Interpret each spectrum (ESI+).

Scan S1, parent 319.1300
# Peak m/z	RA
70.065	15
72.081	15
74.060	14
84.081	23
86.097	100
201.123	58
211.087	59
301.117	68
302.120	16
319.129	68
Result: Reads as metal adduct ion. (p = 0.55). tR 44 s.

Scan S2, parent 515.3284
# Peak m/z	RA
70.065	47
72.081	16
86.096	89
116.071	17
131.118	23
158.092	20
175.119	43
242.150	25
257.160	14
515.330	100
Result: Tentative composition C22H43N8O6+. (p = 0.71). tR 39 s.

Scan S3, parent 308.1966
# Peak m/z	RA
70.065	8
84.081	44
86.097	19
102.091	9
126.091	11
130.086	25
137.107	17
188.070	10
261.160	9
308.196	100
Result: Tentative composition C16H26N3O3+. This scan alone may not settle the call. (p = 0.66). tR 49 s.

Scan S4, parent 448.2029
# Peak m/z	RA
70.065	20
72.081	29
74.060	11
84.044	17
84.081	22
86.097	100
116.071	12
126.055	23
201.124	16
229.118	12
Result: Low-mass fragments fit 86.097 C5H12N+, 84.081 C5H10N+, 84.044 C4H6NO+, 72.081 C4H10N+, 70.065 C4H8N+. tR 44 s.

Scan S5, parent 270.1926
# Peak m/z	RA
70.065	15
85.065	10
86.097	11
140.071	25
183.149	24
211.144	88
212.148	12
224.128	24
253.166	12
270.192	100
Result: Losses from the precursor: NH3 to 253.166. Likely formula C12H23N5O2 ([M+H]+, ion C12H24N5O2+). Likely class: Carboxylic acids and derivatives. (p = 0.89). tR 45 s.
Candidates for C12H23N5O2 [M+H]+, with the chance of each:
cyclo(L-Leu-Arg), CC(C)CC1NC(=O)C(CCCNC(=N)N)NC1=O 0.45
CCC(C)C1NC(=O)C(CCCNC(=N)N)NC1=O (in silico) 0.04
something else 0.51

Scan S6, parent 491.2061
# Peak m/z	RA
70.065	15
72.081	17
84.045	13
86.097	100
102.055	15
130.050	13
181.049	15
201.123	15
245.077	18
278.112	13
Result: Low-mass fragments fit 102.055 C4H8NO2+, 86.097 C5H12N+, 84.045 C4H6NO+, 72.081 C4H10N+, 70.065 C4H8N+. tR 48 s.

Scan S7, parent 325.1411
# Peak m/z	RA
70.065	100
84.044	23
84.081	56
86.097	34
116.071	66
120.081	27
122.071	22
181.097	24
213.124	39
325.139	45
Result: Tentative composition C15H21N2O6+. This scan alone may not settle the call. (p = 0.72). tR 39 s.

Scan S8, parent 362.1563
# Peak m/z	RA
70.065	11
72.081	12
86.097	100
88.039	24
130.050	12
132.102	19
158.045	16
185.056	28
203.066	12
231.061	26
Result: Likely formula C14H23N3O8 ([M+H]+, ion C14H24N3O8+). Likely class: Polypeptides. (p = 0.97). tR 49 s.
Candidates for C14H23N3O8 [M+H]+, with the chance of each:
Asp-Asp-Ile, CCC(C)C(NC(=O)C(CC(=O)O)NC(=O)C(N)CC(=O)O)C(=O)O 0.15
Asp-Asp-Leu, CC(C)CC(NC(=O)C(CC(=O)O)NC(=O)C(N)CC(=O)O)C(=O)O 0.14
something else 0.71

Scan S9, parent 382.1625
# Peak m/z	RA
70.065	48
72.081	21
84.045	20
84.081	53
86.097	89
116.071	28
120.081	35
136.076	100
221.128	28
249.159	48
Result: Main product ions: 136.076 C8H10NO+, 86.097 C5H12N+, 84.081 C5H10N+, 70.065 C4H8N+. Tentatively Ala-Glu-Tyr, CC(N)C(=O)NC(CCC(=O)O)C(=O)NC(Cc1ccc(O)cc1)C(=O)O or a related isomer (C17H23N3O7, [M+H]+). (p = 0.51). tR 47 s.
Candidates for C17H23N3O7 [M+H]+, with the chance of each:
Ala-Glu-Tyr, CC(N)C(=O)NC(CCC(=O)O)C(=O)NC(Cc1ccc(O)cc1)C(=O)O 0.11
something else 0.89

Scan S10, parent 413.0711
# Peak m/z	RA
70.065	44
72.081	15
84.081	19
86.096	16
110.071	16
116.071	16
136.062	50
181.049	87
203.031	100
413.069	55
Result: Low-mass fragments fit 116.071 C5H10NO2+, 86.096 C5H12N+, 84.081 C5H10N+, 72.081 C4H10N+, 70.065 C4H8N+. tR 45 s.

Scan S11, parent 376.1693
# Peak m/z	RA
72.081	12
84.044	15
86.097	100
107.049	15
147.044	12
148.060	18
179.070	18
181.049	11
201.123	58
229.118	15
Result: Likely formula C15H25N3O8 ([M+H]+, ion C15H26N3O8+). This scan alone may not settle the call. (p = 0.75). tR 49 s.
Candidates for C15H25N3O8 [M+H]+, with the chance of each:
Asp-Glu-Leu, CC(C)CC(NC(=O)C(CCC(=O)O)NC(=O)C(N)CC(=O)O)C(=O)O 0.07
Asp-Glu-Ile, CCC(C)C(NC(=O)C(CCC(=O)O)NC(=O)C(N)CC(=O)O)C(=O)O 0.05
Glu-Asp-Ile, CCC(C)C(NC(=O)C(CC(=O)O)NC(=O)C(N)CCC(=O)O)C(=O)O 0.03
something else 0.85

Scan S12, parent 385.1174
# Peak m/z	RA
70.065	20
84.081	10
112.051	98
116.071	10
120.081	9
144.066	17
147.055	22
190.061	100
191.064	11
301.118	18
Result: Low-mass fragments fit 144.066 C6H10NO3+, 120.081 C8H10N+, 116.071 C5H10NO2+, 84.081 C5H10N+, 70.065 C4H8N+. Formula candidates: C15H21N4O6S+ (score 0.17, explains 88%). tR 49 s.

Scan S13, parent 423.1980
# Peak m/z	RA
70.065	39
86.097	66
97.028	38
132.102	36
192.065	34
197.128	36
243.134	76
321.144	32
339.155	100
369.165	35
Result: Losses from the precursor: 3 H2O to 369.165, C6H12O6 to 243.134. Likely formula C17H30N2O10 ([M+H]+, ion C17H31N2O10+). Likely class: Carboxylic acids and derivatives. (p = 0.89). tR 42 s.
Candidates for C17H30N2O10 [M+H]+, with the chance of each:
CC(C)CC(NC(=O)C(CCC(=O)O)NCC(=O)C(O)C(O)C(O)CO)C(=O)O (in silico) 0.06
N-Fructosyl isoleucylglutamate, CCC(C)C(NCC1(O)OCC(O)C(O)C1O)C(=O)NC(CCC(=O)O)C(=O)O 0.05
something else 0.89

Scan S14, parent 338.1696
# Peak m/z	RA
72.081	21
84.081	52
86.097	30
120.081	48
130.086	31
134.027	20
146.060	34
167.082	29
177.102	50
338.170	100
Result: Fragments: 177.102 C10H13N2O+, 84.081 C5H10N+. Likely formula C16H23N3O5 ([M+H]+, ion C16H24N3O5+). (p = 0.76). tR 46 s.

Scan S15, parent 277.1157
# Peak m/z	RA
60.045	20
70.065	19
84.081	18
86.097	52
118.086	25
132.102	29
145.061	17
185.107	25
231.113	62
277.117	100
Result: Tentative composition C14H17N2O4+. (p = 0.65). tR 48 s.

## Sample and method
Organism or sample type: Mus musculus
Mass spectrometer: Q Exactive
Preparation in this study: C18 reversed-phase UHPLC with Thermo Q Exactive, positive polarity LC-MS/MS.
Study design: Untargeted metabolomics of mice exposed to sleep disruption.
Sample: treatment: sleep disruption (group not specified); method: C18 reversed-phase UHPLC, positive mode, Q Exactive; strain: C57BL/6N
Dataset: ONR MouseStudy
Accession: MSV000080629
